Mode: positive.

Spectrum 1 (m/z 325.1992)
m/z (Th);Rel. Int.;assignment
111.0436;49;C6H7O2+
115.0385;28;
153.0540;82;C8H9O3+
181.0487;49;C9H9O4+
181.1214;29;
191.1059;51;C12H15O2+
209.1164;1000;C12H17O3+
219.1008;33;
237.1112;851;C13H17O4+
251.1268;27;
269.1370;184;C14H21O5+
293.1731;75;C17H25O4+
325.1995;48;C18H29O5+ precursor
-> Likely formula C18H28O5 ([M+H]+, ion C18H29O5+). Estimated probability 0.84. Eluted at 604 s.

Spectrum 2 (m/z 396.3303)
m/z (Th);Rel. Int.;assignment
83.0853;92;C6H11+
85.1010;555;C6H13+
89.0594;1000;C4H9O2+
99.1164;44;C7H15+
107.0701;26;
133.0854;815;C6H13O3+
141.1633;30;
151.0961;64;C6H15O4+
177.1116;164;C8H17O4+
195.1218;49;C8H19O5+
239.1479;543;C10H23O6+
379.3039;479;C20H43O6+
-> [M+NH4]+ of C20H42O6; a weak lead is 2-[2-[2-[2-(2-decoxyethoxy)ethoxy]ethoxy]ethoxy]ethanol, CCCCCCCCCCOCCOCCOCCOCCOCCO or something close to it. Likely class: Organooxygen compounds. Estimated probability 0.51. Eluted at 604 s.
Chance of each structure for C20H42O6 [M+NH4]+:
2-[2-[2-[2-(2-decoxyethoxy)ethoxy]ethoxy]ethoxy]ethanol, CCCCCCCCCCOCCOCCOCCOCCOCCO 51%
CCCCC(C)CCCCOCCOCCOCCOCCOCCO 6%
CCCCCCC(C)CCOCCOCCOCCOCCOCCO 5%
CC(C)CCCCCCCOCCOCCOCCOCCOCCO 4%
CCCCCC(C)CCCOCCOCCOCCOCCOCCO 4%
not listed 30%

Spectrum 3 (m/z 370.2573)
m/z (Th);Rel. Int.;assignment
121.1001;21;
142.1588;40;
153.0542;24;
181.0484;30;
191.1056;25;
209.1164;771;C12H17O3+
237.1115;1000;
269.1365;491;C14H21O5+
269.1625;30;
293.1741;218;C17H25O4+
325.1996;532;C18H29O5+
352.2977;29;
-> Tentative composition C20H36NO5+. Estimated probability 0.60. Eluted at 605 s.

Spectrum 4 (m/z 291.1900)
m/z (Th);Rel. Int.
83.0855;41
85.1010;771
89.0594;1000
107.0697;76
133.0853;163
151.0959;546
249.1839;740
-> Small ions: 151.0959 C6H15O4+, 133.0853 C6H13O3+, 107.0697 C4H11O3+, 89.0594 C4H9O2+, 85.1010 C6H13+. Eluted at 607 s.

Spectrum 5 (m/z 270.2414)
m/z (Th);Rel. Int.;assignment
81.0697;123;C6H9+
83.0853;52;C6H11+
93.0694;48;C7H9+
95.0851;156;C7H11+
97.1009;107;C7H13+
105.0695;815;C8H9+
107.0852;61;C8H11+
109.1006;68;C8H13+
111.1162;35;C8H15+
119.0851;42;C9H11+
121.1005;107;C9H13+
123.1162;37;C9H15+
133.1007;34;C10H13+
135.0795;31;
135.1162;115;C10H15+
147.1162;32;
159.1160;43;
166.0857;222;
203.1787;40;C15H23+
214.1218;44;
238.2156;302;C15H28NO+
270.2415;1000;C16H32NO2+ precursor
-> Likely formula C16H31NO2 ([M+H]+, ion C16H32NO2+). Estimated probability 0.72. Eluted at 609 s.
Chance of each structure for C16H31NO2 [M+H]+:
COC(=O)CCCCCCCC=CCCCCCN (in silico) 18%
16-aminohexadec-11-enoic acid, NCCCCC=CCCCCCCCCCC(=O)O 4%
not listed 78%

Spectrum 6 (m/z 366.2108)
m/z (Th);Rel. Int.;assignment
81.0698;60;C6H9+
83.0852;74;C6H11+
85.1010;169;C6H13+
87.0439;167;C4H7O2+
89.0591;44;C4H9O2+
91.0537;52;C7H7+
103.0384;167;C4H7O3+
103.0745;39;
133.0491;80;C5H9O4+
135.0255;607;
147.1004;44;C7H15O3+
163.0962;461;C7H15O4+
166.9856;87;
167.9927;90;
175.0594;1000;C7H11O5+
191.0914;73;C8H15O5+
209.1011;428;C8H17O6+
228.1370;53;
289.9043;40;
301.1338;39;
302.0103;384;
366.2145;49;C16H32NO8+ precursor
-> Tentative composition C16H32NO8+. A better scan would help confirm this. Estimated probability 0.83. Eluted at 609 s.

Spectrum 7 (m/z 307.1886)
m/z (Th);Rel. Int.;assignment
84.8849;15;
90.9762;36;
95.0851;35;C7H11+
109.1005;17;
115.0386;22;
121.1011;26;
135.1160;17;
145.1004;21;
149.1321;17;
159.0795;19;
173.0961;15;
177.0904;30;C11H13O2+
191.1065;24;
215.1429;22;
229.1579;29;C16H21O+
233.1527;690;C15H21O2+
233.1754;29;
251.1255;161;
265.1427;24;
271.2017;23;
289.2148;31;
307.1892;1000;C18H27O4+ precursor
-> Tentative composition C18H27O4+. Estimated probability 0.68. Eluted at 610 s.
Chance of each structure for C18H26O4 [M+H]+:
methyl 3-(3,5-ditert-butyl-4-hydroxyphenyl)-3-oxopropanoate, COC(=O)CC(=O)c1cc(C(C)(C)C)c(O)c(C(C)(C)C)c1 10%
not listed 90%

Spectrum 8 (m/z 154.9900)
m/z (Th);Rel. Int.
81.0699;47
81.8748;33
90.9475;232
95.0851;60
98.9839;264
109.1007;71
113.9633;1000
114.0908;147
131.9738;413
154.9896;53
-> Reads as inorganic or metal-containing ion. Estimated probability 0.80. Eluted at 611 s.

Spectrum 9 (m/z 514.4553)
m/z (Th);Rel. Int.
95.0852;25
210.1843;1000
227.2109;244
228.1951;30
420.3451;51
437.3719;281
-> Candidate ion formulas, none certain: C29H60N3O4+ (score 0.29, explains 92%). Eluted at 612 s.

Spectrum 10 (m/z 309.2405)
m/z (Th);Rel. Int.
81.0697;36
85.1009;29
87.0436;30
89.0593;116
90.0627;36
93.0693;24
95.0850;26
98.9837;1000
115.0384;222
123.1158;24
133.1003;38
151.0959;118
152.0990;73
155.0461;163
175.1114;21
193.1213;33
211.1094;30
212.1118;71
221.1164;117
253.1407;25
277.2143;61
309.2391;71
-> Small ions: 115.0384 C5H7O3+, 89.0593 C4H9O2+. Eluted at 613 s.

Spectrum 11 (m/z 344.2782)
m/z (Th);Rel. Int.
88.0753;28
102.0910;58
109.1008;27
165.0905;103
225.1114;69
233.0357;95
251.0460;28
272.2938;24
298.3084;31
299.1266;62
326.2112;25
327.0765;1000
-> Tentative composition C19H38NO4+. Some main peaks are unassigned, so the spectrum may be mixed. Eluted at 614 s.

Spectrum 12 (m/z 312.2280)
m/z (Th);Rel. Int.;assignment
98.9837;1000;H4O4P+
155.0460;243;C4H12O4P+
211.1086;200;C8H20O4P+
267.1703;104;C12H28O4P+
-> Likely formula C14H31O4P ([M+NH4]+, ion C14H35NO4P+). Likely class: Organic phosphoric acids and derivatives. Estimated probability 0.72. Eluted at 614 s.
Chance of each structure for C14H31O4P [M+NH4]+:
dibutyl hexyl phosphate, CCCCCCOP(=O)(OCCCC)OCCCC 11%
butyl ethyl octyl phosphate, CCCCCCCCOP(=O)(OCC)OCCCC 4%
not listed 85%

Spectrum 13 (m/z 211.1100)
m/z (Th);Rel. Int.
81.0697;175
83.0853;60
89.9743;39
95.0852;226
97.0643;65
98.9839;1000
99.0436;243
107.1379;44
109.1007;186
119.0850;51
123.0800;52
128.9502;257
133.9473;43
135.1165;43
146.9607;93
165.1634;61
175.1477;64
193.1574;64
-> Small ions: 123.0800 C8H11O+, 119.0850 C9H11+, 109.1007 C8H13+, 97.0643 C6H9O+, 95.0852 C7H11+, 83.0853 C6H11+, 81.0697 C6H9+. Eluted at 614 s.

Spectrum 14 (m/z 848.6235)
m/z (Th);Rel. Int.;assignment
77.0161;35;
99.0801;50;C6H11O+
101.0957;43;C6H13O+
115.0749;203;C6H11O2+
117.0905;1000;C6H13O2+
130.0540;39;
175.1320;397;C9H19O3+
212.0596;36;
233.1738;93;C12H25O4+
388.4366;45;
449.4748;44;
641.6071;44;C40H81O5+
-> Likely CC(O)COC(C)COC(C)COC(C)COC(C)COC(C)COC(C)COC(C)COC(C)COC(C)COC(C)COC(C)COC(C)COC(C)CO (C42H86O15, [M+NH4]+). Likely class: Organooxygen compounds. Estimated probability 0.77. Eluted at 616 s.
Chance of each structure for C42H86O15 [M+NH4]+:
CC(O)COC(C)COC(C)COC(C)COC(C)COC(C)COC(C)COC(C)COC(C)COC(C)COC(C)COC(C)COC(C)COC(C)CO 77%
not listed 23%

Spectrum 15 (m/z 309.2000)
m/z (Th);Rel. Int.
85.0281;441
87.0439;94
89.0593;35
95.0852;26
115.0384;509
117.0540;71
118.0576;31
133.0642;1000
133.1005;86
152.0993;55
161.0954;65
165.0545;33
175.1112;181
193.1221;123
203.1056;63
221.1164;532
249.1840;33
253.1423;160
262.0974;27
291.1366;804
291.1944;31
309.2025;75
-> Small ions: 133.1005 C10H13+, 117.0540 C5H9O3+, 87.0439 C4H7O2+, 85.0281 C4H5O2+. Eluted at 617 s.

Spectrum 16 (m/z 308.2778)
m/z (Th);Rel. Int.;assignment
85.1009;167;C6H13+
89.0594;787;
107.0698;63;C4H11O3+
117.0540;27;
133.0853;144;
151.0959;1000;C6H15O4+
291.2521;40;
-> [M+NH4]+ of C16H34O4; a weak lead is 2-[2-(2-decoxyethoxy)ethoxy]ethanol, CCCCCCCCCCOCCOCCOCCO or something close to it. Likely class: Organooxygen compounds. Estimated probability 0.56. Eluted at 619 s.
Chance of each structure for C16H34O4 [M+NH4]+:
2-[2-(2-decoxyethoxy)ethoxy]ethanol, CCCCCCCCCCOCCOCCOCCO 56%
2-[2-[2-(8-methylnonoxy)ethoxy]ethoxy]ethanol, CC(C)CCCCCCCOCCOCCOCCO 11%
not listed 33%

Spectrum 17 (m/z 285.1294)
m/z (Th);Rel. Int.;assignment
173.0353;114;
225.0724;67;C15H13S+
229.0984;49;
239.0880;249;C16H15S+
253.1036;202;C17H17S+
268.1268;1000;C18H20S+•
285.1294;988;C18H21OS+ precursor
-> Likely formula C18H20OS ([M+H]+, ion C18H21OS+). Estimated probability 0.76. Eluted at 619 s.

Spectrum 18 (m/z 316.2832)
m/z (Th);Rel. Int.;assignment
88.0754;499;C4H10NO+
106.0858;1000;C4H12NO2+
255.2307;191;C16H31O2+
298.2728;31;
316.2835;146;C18H38NO3+ precursor
-> Likely N,N-bis(2-hydroxyethyl)tetradecanamide, CCCCCCCCCCCCCC(=O)N(CCO)CCO or a close isomer (C18H37NO3, [M+H]+). Likely class: Fatty Acyls. Estimated probability 0.73. Eluted at 621 s.
Chance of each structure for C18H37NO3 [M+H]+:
N,N-bis(2-hydroxyethyl)tetradecanamide, CCCCCCCCCCCCCC(=O)N(CCO)CCO 73%
not listed 27%

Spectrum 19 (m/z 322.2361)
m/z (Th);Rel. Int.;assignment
85.1009;741;C6H13+
87.0437;70;C4H7O2+
89.0594;833;
97.1009;46;C7H13+
133.0855;221;
151.0957;1000;
262.1803;56;
305.2662;223;
-> Tentative composition C19H32NO3+. Estimated probability 0.61. Eluted at 621 s.

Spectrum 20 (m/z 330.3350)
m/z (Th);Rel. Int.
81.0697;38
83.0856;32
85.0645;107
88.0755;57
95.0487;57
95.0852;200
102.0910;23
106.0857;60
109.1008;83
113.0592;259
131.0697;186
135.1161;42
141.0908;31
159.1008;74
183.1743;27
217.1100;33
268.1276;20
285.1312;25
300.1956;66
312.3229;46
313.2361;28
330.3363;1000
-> Composition C20H44NO2+; not identified further. Eluted at 623 s.

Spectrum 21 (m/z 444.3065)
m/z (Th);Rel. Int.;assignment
83.0854;185;C6H11+
89.0594;35;
98.9837;95;H4O4P+
101.0957;282;C6H13O+
121.0644;32;
124.9995;33;
133.0854;23;
143.0098;113;C2H8O5P+
165.0903;28;
199.0720;1000;C6H16O5P+
225.0877;25;
243.0987;28;
299.1601;748;C12H28O6P+
315.1792;68;
399.2488;427;C18H40O7P+
-> Likely formula C20H43O7P ([M+NH4]+, ion C20H47NO7P+). Estimated probability 0.84. Eluted at 624 s.
Chance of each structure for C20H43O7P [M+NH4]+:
CCCCCCOCCOP(=O)(OCCOCCCC)OCCOCCCC (in silico) 10%
not listed 90%

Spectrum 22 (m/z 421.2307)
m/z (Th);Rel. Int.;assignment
80.9477;33;
81.0700;15;C6H9+
90.9763;55;
105.0694;152;C8H9+
109.1005;15;C8H13+
114.0020;13;
146.9810;308;C2H5NaO4P+
153.9626;14;
203.0431;27;C6H13NaO4P+
203.1421;17;C14H19O+
210.8139;15;
221.0546;91;C6H15NaO5P+
251.2727;16;
317.1383;20;
321.1421;281;C12H27NaO6P+
421.2310;1000;C18H39NaO7P+ precursor
-> Tentatively Tri(butoxyethyl)phosphate, CCCCOCCOP(=O)(OCCOCCCC)OCCOCCCC (C18H39O7P, [M+Na]+). Likely class: Organic phosphoric acids and derivatives. Estimated probability 0.56. Eluted at 625 s.
Chance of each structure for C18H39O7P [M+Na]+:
Tri(butoxyethyl)phosphate, CCCCOCCOP(=O)(OCCOCCCC)OCCOCCCC 64%
not listed 36%

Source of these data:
Source given for the study: environmental samples
Acquired on: Q Exactive
Sample metadata: setting: Amazon rain-forest soil; method: C18 reverse phase, positive mode, Q Exactive; extract: solid phase extraction (PPL), methanol; material: soil dissolved organic matter
Dataset: Soil DOM
Tags: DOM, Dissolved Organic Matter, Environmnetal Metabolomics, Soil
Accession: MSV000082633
